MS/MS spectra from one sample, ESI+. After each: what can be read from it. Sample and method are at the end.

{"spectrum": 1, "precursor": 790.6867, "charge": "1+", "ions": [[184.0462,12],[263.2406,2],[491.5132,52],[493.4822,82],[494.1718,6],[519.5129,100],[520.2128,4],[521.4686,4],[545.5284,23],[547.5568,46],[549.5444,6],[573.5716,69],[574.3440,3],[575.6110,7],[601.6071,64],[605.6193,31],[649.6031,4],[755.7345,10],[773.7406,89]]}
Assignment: Ion formula C49H92NO6+; adduct and structure open. A better scan would help confirm this. Elutes at 3996 s.

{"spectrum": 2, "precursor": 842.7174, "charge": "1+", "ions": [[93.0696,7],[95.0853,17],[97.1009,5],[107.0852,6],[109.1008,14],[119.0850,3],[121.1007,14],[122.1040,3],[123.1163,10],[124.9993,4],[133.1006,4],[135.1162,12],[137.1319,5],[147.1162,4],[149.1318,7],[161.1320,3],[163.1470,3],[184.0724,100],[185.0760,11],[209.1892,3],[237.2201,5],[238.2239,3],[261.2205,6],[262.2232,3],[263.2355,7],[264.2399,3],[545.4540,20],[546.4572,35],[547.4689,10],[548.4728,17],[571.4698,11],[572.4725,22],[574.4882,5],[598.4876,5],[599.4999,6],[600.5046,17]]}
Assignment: Low-mass fragments fit 149.1318 C11H17+, 135.1162 C10H15+, 123.1163 C9H15+, 121.1007 C9H13+, 109.1008 C8H13+, 107.0852 C8H11+, 97.1009 C7H13+, 95.0853 C7H11+, 93.0696 C7H9+. No confident formula. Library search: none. Elutes at 4025 s.

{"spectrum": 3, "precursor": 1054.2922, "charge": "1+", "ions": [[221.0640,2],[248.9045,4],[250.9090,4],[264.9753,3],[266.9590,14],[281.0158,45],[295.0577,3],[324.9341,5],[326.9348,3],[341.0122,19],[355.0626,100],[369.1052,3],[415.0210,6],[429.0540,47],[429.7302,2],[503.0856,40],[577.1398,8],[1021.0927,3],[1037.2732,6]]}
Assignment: Reads as siloxane background ion. A better scan would help confirm this. Elutes at 4042 s.

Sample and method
Species: Mus musculus
Acquired on: LTQ Orbitrap Velos Pro
Study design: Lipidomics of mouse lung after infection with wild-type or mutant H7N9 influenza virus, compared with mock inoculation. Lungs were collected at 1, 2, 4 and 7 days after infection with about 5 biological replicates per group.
Material: lung
Treatment: mock inoculation (PBS)
Time: 7 days
Method: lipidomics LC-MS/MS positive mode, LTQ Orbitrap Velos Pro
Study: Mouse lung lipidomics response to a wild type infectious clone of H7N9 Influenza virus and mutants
